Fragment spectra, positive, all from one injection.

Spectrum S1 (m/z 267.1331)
55.0546	26.0 "C4H7+"
72.0811	9.9 "C4H10N+"
96.0448	7.4 "C5H6NO+"
97.9383	5.9
101.0597	12.7 "C5H9O2+"
125.0706	7.5 "C6H9N2O+"
157.0607	8.9 "C6H9N2O3+"
167.0812	100.0 "C8H11N2O2+"
168.9775	6.0
212.2370	7.4
250.1435	9.7
267.1340	96.9 "C13H19N2O4+ (precursor)"
Interpretation: Best ion formula, uncertain: C13H19N2O4+. Confidence 0.72. tR 53 s.

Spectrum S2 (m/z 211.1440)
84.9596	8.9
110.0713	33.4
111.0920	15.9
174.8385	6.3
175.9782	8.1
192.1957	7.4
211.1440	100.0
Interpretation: Best ion formula, uncertain: C11H19N2O2+. This scan alone may not settle the call. tR 56 s.

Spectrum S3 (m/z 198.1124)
55.0546	4.5 "C4H7+"
74.0966	22.0 "C4H12N+"
98.0601	17.1 "C5H8NO+"
100.0757	5.6 "C5H10NO+"
101.0597	4.5 "C5H9O2+"
138.0914	6.3 "C8H12NO+"
152.1069	9.8 "C9H14NO+"
174.9849	23.8
180.1008	9.1 "C10H14NO2+"
180.1147	6.7
198.1113	100.0 "C10H16NO3+ (precursor)"
Interpretation: Ion formula C10H16NO3+; adduct and structure open. Confidence 1.00. tR 63 s.

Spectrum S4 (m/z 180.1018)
51.0200	5.6
56.9653	28.2
66.0141	5.7
97.9917	9.3
116.0019	6.9
116.9721	7.4
120.0808	100.0 "C8H10N+"
134.0129	6.5
161.0602	6.2
180.1011	7.1 "C10H14NO2+ (precursor)"
Interpretation: Tentatively Methyl l-phenylalaninate, COC(=O)C(N)Cc1ccccc1 (C10H13NO2, [M+H]+). Confidence 0.60. tR 83 s.
Chance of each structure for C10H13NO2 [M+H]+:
- Methyl l-phenylalaninate, COC(=O)C(N)Cc1ccccc1: 0.60
- something else: 0.40

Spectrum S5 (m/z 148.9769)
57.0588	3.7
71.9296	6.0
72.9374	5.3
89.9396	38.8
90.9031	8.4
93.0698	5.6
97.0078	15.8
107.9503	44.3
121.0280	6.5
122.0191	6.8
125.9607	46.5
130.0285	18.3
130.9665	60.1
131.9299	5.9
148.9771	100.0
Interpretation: Reads as inorganic or metal-containing ion. Confidence 0.80. tR 118 s.

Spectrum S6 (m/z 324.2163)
150.0322	6.1
269.7987	7.2
306.2060	29.4 "C18H28NO3+"
324.2165	100.0 "C18H30NO4+ (precursor)"
Interpretation: C18H30NO4+; most likely C18H29NO4 as [M+H]+. No structure assigned. Confidence 0.73. tR 123 s.
Chance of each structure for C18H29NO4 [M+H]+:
- CCC(O)c1ccc(OCC(O)CN2CCCCC2)c(OC)c1: 0.35
- something else: 0.65

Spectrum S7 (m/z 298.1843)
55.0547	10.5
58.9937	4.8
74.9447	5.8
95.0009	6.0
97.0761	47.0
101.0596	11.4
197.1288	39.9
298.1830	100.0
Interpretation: Fragments with one fitting formula: 101.0596 C5H9O2+, 97.0761 C5H9N2+, 55.0547 C4H7+. No formula scored well. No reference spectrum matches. tR 124 s.

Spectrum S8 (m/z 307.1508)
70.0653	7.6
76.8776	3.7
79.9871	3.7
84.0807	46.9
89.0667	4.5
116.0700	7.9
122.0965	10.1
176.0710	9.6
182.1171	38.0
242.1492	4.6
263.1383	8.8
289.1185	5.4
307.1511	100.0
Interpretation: Fragments with one fitting formula: 116.0700 C5H10NO2+, 84.0807 C5H10N+, 70.0653 C4H8N+. No formula scored well. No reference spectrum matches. tR 127 s.

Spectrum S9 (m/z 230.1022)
55.0549	16.8 "C4H7+"
70.0654	3.3
71.0496	4.3 "C4H7O+"
82.0657	7.5 "C5H8N+"
83.0495	5.0 "C5H7O+"
96.0810	12.4 "C6H10N+"
98.0235	4.3 "C4H4NO2+"
99.0443	3.5
101.0597	24.1 "C5H9O2+"
102.0557	3.5
106.0650	5.4 "C7H8N+"
114.0554	6.5 "C5H8NO2+"
124.0756	49.0 "C7H10NO+"
130.0499	6.0 "C5H8NO3+"
152.0703	47.3 "C8H10NO2+"
156.1021	4.6 "C8H14NO2+"
180.0653	100.0 "C9H10NO3+"
230.1026	26.1 "C10H16NO5+ (precursor)"
Interpretation: Best ion formula, uncertain: C10H16NO5+. Confidence 0.66. tR 142 s.
Chance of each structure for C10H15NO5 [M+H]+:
- COC(=O)C=CC(=O)NC(C(=O)O)C(C)C: 0.16
- something else: 0.84

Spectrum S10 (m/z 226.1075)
55.0546	8.9 "C4H7+"
83.0492	12.5 "C5H7O+"
88.9341	5.7
89.0726	6.4
91.0956	5.7
97.0284	7.5 "C5H5O2+"
101.0595	29.2 "C5H9O2+"
107.0854	9.2 "C8H11+"
109.8926	5.5
123.0802	7.2 "C8H11O+"
125.0593	10.6 "C7H9O2+"
126.0547	78.3 "C6H8NO2+"
151.0756	7.0 "C9H11O2+"
157.0605	49.6
163.1121	13.5
163.1482	8.5
216.9725	5.8
226.1071	100.0 "C11H16NO4+ (precursor)"
Interpretation: Best ion formula, uncertain: C11H16NO4+. Confidence 0.63. tR 143 s.
Chance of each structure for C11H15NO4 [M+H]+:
- 5-(3-hydroxy-2-methyl-4-oxo-1-pyridinyl)pentanoic acid, Cc1c(O)c(=O)ccn1CCCCC(=O)O: 0.35
- something else: 0.65

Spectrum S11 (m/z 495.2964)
56.0499	4.9 "C3H6N+"
84.0809	28.3 "C5H10N+"
98.0964	9.5 "C6H12N+"
100.0756	21.7 "C5H10NO+"
112.1118	34.9 "C7H14N+"
155.1177	24.9 "C8H15N2O+"
163.0383	4.6 "C9H7O3+"
196.0880	4.2 "C14H12O+•"
201.8093	5.0
208.0958	5.5 "C11H14NO3+"
213.0930	5.6
225.0904	8.6 "C15H13O2+"
383.8835	6.0
424.9331	5.2
466.2698	12.0 "C27H36N3O4+"
495.2978	100.0 "C28H39N4O4+ (precursor)"
Interpretation: C28H39N4O4+; most likely C28H38N4O4 as [M+H]+. No structure assigned. Confidence 0.89. tR 148 s.
Chance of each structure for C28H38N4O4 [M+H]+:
- O=C1CC2NCCCNCCCCN(CCCN1)C(=O)CCc1ccc(O)c(c1)Oc1ccc2cc1 (in silico): 0.13
- O=C1CC(c2ccc(O)cc2)NCCCNCCCCN(C(=O)C=Cc2ccc(O)cc2)CCCN1: 0.03
- something else: 0.84

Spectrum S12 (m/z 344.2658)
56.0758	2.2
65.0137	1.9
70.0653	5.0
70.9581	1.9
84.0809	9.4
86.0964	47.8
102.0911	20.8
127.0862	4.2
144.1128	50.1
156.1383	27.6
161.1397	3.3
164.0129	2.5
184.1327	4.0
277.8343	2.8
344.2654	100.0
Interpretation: Fragments with one fitting formula: 161.1397 C6H17N4O+, 156.1383 C9H18NO+, 144.1128 C6H14N3O+, 127.0862 C6H11N2O+, 102.0911 C5H12NO+, 86.0964 C5H12N+, 84.0809 C5H10N+, 70.0653 C4H8N+. Tentative formulas, best first: C16H34N5O3+ 0.11. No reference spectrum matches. tR 149 s.

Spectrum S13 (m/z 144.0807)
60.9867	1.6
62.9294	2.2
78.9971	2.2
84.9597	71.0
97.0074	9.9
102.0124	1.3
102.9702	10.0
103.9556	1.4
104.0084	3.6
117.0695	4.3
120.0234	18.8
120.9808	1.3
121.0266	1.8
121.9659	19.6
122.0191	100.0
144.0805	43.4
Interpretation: Best ion formula, uncertain: C10H10N+. The call may need more than this one scan. Some main peaks are unassigned, so the spectrum may be mixed. tR 153 s.

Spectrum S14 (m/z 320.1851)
50.9141	2.3
101.0595	4.3 "C5H9O2+"
160.1032	3.1
220.1331	19.3 "C13H18NO2+"
223.1399	3.3
243.1779	3.0
320.1851	100.0 "C18H26NO4+ (precursor)"
Interpretation: C18H26NO4+; most likely C18H25NO4 as [M+H]+. No structure assigned. Confidence 0.75. tR 154 s.
Chance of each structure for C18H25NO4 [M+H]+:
- Cc1ccc(CC2(C(=O)O)CCCN2C(=O)OC(C)(C)C)cc1: 0.11
- something else: 0.89

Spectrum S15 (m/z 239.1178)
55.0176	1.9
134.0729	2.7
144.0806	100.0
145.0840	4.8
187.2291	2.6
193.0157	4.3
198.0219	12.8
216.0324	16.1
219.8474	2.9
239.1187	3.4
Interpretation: Fragments with one fitting formula: 144.0806 C10H10N+. Tentative formulas, best first: C15H15N2O+ 0.91. The first would be C15H14N2O as [M+H]+. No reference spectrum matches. tR 154 s.

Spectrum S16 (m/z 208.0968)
55.0546	26.4 "C4H7+"
80.0496	14.5 "C5H6N+"
83.0491	10.2 "C5H7O+"
84.9597	100.0
95.0853	7.8 "C7H11+"
101.0597	37.1 "C5H9O2+"
102.9699	9.3
108.0444	86.6 "C6H6NO+"
120.0807	15.8 "C8H10N+"
122.0599	14.7 "C7H8NO+"
125.9857	13.4
133.1008	8.9 "C10H13+"
143.9965	28.7
148.0752	24.7 "C9H10NO+"
149.0596	43.8 "C9H9O2+"
150.0911	10.4 "C9H12NO+"
162.0914	8.2 "C10H12NO+"
180.1017	36.5 "C10H14NO2+"
Interpretation: Ion formula C11H14NO3+; adduct and structure open. This scan alone may not settle the call. Confidence 0.92. tR 155 s.
Chance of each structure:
- 5-[2-formyl-5-(hydroxymethyl)pyrrol-1-yl]pentanoic acid, O=Cc1ccc(CO)n1CCCCC(=O)O as [M+H-H2O]+ (in silico): 0.05
- CC(C)C1C(=O)OCc2ccc(C=O)n21 as [M+H]+: 0.05
- CC(CC(=O)O)Cn1c(C=O)ccc1CO as [M+H-H2O]+ (in silico): 0.03
- something else: 0.87

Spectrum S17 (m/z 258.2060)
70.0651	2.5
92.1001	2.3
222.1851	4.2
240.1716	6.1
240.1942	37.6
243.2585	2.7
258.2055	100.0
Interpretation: Ion formula C14H28NO3+; adduct and structure open. This scan alone may not settle the call. tR 161 s.

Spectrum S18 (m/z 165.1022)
83.9298	2.9
91.0539	2.0
105.0697	2.4 "C8H9+"
108.0806	2.4 "C7H10N+"
120.0804	11.6 "C8H10N+"
123.0438	2.7
136.0755	53.6 "C8H10NO+"
137.0786	9.8
141.9788	4.3
142.9667	34.8
148.0867	2.0
148.1119	2.1
150.1730	2.1
165.1020	100.0 "C9H13N2O+ (precursor)"
Interpretation: Best ion formula, uncertain: C9H13N2O+. Confidence 0.87. tR 171 s.
Chance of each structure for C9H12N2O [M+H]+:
- NC(=O)C(N)Cc1ccccc1: 0.21
- Kynuramine, NCCC(=O)c1ccccc1N: 0.05
- something else: 0.74

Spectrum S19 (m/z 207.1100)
84.9596	31.3
91.9438	2.5
108.0806	5.6 "C7H10N+"
113.0779	2.6
116.0530	3.0
125.9860	5.5
143.9968	10.9
149.0597	4.0 "C9H9O2+"
154.8802	2.6
156.9406	3.1
161.1324	13.2
165.1020	100.0 "C9H13N2O+"
189.1270	4.8
207.1124	50.3 "C11H15N2O2+ (precursor)"
Interpretation: C11H15N2O2+; most likely C11H14N2O2 as [M+H]+. No structure assigned. Confidence 0.84. tR 172 s.

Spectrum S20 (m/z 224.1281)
55.0547	9.2 "C4H7+"
69.9887	5.2
74.0718	5.8
93.0568	6.3
101.0595	10.3 "C5H9O2+"
124.0754	63.4 "C7H10NO+"
150.1082	6.6
188.9390	6.9
194.9305	7.4
224.1280	100.0 "C12H18NO3+ (precursor)"
Interpretation: Best ion formula, uncertain: C12H18NO3+. Confidence 0.59. tR 175 s.

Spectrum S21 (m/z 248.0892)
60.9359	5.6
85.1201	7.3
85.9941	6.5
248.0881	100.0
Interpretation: Ion formula C11H15NNaO4+; adduct and structure open. Another ion of the same compound would help confirm this. tR 175 s.

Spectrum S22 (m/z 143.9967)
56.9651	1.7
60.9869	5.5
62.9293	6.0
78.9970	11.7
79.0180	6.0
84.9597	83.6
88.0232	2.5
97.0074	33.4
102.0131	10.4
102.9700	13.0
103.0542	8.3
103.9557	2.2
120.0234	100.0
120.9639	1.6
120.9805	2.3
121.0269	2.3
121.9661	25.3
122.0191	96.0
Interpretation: Fragments with one fitting formula: 79.0180 C5H3O+. No formula scored well. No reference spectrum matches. tR 181 s.

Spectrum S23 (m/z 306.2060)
101.0599	6.5 "C5H9O2+"
163.9338	4.9
206.1533	33.6 "C13H20NO+"
306.2057	100.0 "C18H28NO3+ (precursor)"
Interpretation: C18H28NO3+; most likely C18H27NO3 as [M+H]+. No structure assigned. Confidence 0.88. tR 182 s.

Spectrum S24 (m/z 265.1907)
55.0546	12.3 "C4H7+"
83.0493	8.7 "C5H7O+"
101.0596	32.3 "C5H9O2+"
109.0756	5.5 "C6H9N2+"
165.1391	36.4 "C10H17N2+"
188.1728	5.7
265.1907	100.0 "C15H25N2O2+ (precursor)"
Interpretation: Best ion formula, uncertain: C15H25N2O2+. Confidence 0.63. tR 186 s.

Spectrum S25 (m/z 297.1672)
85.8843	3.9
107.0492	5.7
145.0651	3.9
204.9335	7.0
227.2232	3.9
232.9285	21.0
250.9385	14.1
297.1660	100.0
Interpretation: Reads as inorganic or metal-containing ion. This scan alone may not settle the call. Confidence 0.78. tR 191 s.

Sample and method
Organism or sample type: Rattus
Mass spectrometer: Q Exactive
Preparation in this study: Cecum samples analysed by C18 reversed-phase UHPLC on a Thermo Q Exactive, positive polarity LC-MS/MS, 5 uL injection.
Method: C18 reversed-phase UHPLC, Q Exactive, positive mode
Material: cecum
Data set: SEED - Rat Cecum
Tags: SEED, CMI, rat, cecum
Accession: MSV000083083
